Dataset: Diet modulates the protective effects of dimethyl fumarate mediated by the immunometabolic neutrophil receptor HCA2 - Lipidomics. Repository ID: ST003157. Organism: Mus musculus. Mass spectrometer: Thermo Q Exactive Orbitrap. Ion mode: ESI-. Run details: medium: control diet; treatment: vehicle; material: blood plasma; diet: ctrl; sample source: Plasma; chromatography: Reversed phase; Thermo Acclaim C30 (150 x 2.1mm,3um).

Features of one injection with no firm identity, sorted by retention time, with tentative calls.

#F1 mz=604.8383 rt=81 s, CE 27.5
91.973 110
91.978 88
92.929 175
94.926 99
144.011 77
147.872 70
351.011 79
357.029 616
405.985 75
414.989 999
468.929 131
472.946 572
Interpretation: Likely inorganic or metal-containing ion.

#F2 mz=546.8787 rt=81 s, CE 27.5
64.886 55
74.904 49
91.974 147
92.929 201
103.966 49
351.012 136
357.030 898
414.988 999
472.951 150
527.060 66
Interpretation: Likely inorganic or metal-containing ion.

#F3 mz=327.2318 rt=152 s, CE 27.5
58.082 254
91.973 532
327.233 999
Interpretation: Ion formula probably C22H31O2-. A better scan would help confirm this.

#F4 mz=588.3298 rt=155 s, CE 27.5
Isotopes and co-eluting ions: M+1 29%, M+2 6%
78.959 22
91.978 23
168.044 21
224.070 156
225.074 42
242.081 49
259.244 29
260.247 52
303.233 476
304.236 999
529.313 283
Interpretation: Ion formula probably C29H51NO9P-. Much of the strong signal is not assigned to this ion.

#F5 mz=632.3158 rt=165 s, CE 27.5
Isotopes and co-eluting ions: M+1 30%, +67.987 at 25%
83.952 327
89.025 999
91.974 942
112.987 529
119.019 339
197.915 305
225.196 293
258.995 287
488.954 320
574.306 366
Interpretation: Ion formula probably C28H52NNaO11P-. This ion alone may not settle the call.

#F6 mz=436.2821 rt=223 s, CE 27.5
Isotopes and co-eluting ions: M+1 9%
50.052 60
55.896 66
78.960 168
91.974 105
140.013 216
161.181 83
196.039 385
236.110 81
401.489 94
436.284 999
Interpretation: Likely the lipid LPE O-16:1 (C21H44NO6P, [M-H]-).

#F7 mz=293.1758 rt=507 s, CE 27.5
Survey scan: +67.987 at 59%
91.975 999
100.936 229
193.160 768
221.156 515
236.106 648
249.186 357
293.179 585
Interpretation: Likely formula C17H26O4 ([M-H]-, ion C17H25O4-).
Candidates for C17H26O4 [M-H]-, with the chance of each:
- CC(C)(C)C1=CC(O)(CCC(=O)O)C=C(C(C)(C)C)C1=O, p=9%
- CCOC(=O)C1=CC(O)(C(C)(C)C)C(=O)C(C(C)(C)C)=C1, p=3%
- none of these, p=88%
Peaks:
- 193.160 C13H21O-
- 221.156 C14H21O2- (loss of C3H4O2)
- 236.106 C13H16O4-•
- 249.186 C16H25O2- (loss of CO2)
- 293.179 C17H25O4- precursor

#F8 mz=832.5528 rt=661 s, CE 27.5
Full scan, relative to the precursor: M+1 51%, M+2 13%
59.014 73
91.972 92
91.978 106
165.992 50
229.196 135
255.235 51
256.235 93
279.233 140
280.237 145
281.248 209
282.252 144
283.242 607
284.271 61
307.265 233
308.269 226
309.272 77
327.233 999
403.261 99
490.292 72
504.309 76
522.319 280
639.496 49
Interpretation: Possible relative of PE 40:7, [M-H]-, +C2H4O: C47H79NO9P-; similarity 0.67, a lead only. By mass alone: 59.014 C2H3O2-.

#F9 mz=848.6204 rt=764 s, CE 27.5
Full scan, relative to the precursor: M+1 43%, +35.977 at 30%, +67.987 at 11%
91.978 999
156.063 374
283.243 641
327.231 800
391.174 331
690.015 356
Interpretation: Ion formula probably C49H87NO8P-. This ion alone may not settle the call.

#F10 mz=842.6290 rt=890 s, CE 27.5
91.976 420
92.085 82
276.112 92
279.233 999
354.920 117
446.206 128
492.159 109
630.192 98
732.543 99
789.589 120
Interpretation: A weak lead: PC O-38:3, C46H88NO7P, [M+HCOO]-.
Peaks:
- 279.233 C18H31O2-
- 789.589 C47H82O7P- (loss of 2 H2O + NH3)

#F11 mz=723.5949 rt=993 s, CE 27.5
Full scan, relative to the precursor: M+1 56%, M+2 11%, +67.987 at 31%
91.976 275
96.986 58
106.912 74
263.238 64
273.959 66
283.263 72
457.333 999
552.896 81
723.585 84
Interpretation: Tentative formulas, best first: C47H79O5- 0.46.

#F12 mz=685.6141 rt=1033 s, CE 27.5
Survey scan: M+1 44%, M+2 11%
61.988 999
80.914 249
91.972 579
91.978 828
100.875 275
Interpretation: Likely inorganic or metal-containing ion.
